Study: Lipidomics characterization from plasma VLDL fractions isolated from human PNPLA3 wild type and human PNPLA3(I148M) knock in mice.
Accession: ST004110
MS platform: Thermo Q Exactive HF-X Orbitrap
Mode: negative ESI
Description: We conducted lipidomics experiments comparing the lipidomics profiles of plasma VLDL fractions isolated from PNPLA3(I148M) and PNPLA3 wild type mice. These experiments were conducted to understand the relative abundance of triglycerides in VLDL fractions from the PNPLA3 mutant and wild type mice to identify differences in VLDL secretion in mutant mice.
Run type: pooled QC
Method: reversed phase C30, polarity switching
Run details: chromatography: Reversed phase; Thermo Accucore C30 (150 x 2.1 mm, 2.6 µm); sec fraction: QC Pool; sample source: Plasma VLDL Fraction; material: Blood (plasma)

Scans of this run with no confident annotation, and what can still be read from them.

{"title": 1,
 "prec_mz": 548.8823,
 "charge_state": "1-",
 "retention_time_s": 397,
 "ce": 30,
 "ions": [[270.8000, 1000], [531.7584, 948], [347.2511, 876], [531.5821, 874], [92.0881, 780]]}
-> Likely inorganic or metal-containing ion. Estimated probability 0.65.

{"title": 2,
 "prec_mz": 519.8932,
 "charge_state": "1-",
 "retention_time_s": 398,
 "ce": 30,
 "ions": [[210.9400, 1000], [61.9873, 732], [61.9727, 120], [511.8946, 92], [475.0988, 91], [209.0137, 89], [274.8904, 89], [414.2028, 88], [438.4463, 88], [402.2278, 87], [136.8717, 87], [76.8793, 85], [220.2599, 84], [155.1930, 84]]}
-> Likely inorganic or metal-containing ion. Estimated probability 0.65.

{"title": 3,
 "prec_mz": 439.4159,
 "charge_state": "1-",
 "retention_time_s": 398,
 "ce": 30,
 "ions": [[439.4156, 1000, "C28H55O3- precursor"], [395.3889, 855, "C26H51O2- (C2H4O lost)"], [59.0127, 830], [409.4053, 651, "C27H53O2- (CH2O lost)"], [87.0440, 290, "C4H7O2-"], [273.9696, 270], [69.0700, 267, "C5H9-"], [382.8293, 250], [162.1074, 230], [285.7414, 225], [118.0999, 217], [347.7621, 217], [128.0849, 214], [101.1064, 188]]}
-> Ion formula C28H55O3-; adduct and structure open. This scan alone may not settle the call. Estimated probability 0.97.

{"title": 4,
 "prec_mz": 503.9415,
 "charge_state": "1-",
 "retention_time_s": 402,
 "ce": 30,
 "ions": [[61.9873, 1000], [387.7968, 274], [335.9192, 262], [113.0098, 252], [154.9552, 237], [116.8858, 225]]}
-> Likely inorganic or metal-containing ion. Estimated probability 0.65.

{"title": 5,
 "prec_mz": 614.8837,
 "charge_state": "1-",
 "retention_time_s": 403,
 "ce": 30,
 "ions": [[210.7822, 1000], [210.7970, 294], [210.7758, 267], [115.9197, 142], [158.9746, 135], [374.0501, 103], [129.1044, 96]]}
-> Likely inorganic or metal-containing ion. Estimated probability 0.65.

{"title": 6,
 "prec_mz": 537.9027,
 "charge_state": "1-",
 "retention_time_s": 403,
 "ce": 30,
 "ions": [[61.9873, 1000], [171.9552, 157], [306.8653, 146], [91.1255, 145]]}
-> Likely inorganic or metal-containing ion. Estimated probability 0.65.

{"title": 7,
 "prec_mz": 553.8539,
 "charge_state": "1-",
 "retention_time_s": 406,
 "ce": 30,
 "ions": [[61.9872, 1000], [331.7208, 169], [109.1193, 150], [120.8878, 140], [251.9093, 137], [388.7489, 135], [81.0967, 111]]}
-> Likely inorganic or metal-containing ion. Estimated probability 0.65.

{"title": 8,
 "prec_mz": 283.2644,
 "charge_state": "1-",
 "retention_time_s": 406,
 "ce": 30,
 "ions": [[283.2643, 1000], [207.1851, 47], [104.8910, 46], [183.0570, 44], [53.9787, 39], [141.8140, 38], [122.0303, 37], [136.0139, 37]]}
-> Best ion formula, uncertain: C18H35O2-.

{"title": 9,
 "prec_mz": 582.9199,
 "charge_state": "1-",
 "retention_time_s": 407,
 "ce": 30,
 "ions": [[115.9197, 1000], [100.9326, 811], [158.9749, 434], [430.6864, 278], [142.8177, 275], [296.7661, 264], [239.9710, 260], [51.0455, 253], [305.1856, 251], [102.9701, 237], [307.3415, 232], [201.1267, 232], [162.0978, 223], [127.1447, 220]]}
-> Likely inorganic or metal-containing ion. Estimated probability 0.65.

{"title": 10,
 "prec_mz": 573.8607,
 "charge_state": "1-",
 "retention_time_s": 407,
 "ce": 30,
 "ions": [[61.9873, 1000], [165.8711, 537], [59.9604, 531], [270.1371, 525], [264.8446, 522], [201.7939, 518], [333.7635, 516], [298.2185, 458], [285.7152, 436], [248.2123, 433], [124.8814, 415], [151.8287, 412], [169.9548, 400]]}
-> Likely inorganic or metal-containing ion. Estimated probability 0.65.

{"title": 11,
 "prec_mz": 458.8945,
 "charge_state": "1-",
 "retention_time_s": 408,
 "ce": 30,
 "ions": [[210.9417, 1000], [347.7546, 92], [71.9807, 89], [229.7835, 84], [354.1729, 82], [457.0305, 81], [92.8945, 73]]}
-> Likely inorganic or metal-containing ion. Estimated probability 0.65.

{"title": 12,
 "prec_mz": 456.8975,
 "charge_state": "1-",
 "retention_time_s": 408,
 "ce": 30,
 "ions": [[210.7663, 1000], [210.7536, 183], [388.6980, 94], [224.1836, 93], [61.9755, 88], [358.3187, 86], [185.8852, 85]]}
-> Likely inorganic or metal-containing ion. Estimated probability 0.65.

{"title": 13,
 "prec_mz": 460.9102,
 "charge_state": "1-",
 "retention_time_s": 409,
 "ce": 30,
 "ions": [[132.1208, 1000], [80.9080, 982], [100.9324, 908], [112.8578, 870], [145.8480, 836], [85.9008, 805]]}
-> Likely inorganic or metal-containing ion. Estimated probability 0.65. The spectrum may be mixed.

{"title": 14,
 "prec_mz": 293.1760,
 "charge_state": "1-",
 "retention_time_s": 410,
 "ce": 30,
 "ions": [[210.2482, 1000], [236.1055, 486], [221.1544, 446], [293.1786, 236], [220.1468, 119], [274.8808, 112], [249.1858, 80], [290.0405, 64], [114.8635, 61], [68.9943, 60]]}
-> Ion formula C17H25O4-; adduct and structure open.

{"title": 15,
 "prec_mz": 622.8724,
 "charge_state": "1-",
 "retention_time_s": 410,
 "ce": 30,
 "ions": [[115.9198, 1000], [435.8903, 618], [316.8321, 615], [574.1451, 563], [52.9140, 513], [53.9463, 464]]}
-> Likely inorganic or metal-containing ion. Estimated probability 0.65.
